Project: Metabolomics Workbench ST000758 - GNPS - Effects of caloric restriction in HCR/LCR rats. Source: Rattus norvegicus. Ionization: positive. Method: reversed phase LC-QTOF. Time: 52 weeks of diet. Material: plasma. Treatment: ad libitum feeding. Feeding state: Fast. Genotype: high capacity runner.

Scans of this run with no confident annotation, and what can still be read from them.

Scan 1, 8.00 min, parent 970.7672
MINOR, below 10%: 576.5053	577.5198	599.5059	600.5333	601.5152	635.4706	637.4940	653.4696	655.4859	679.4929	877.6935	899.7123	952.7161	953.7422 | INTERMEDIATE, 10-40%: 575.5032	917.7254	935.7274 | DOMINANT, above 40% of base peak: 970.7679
Neutral losses: NH3 to 953.7422. Peaks explained: 953.7422 C59H101O9+, 917.7254 C59H97O7+, 577.5198 C37H69O4+, 575.5032 C37H67O4+. Tentative composition C59H104NO9+.

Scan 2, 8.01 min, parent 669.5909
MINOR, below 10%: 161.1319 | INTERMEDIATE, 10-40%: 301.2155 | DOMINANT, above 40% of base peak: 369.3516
Candidate ion formulas, none certain: C46H78NaO+ (score 0.08, explains 91%).

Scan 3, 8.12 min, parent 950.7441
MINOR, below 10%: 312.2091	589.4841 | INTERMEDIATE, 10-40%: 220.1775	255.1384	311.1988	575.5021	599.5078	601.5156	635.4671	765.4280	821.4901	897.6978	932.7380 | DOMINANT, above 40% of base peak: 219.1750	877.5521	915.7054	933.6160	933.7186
Neutral losses: NH3 to 933.7186, H2O to 932.7380.
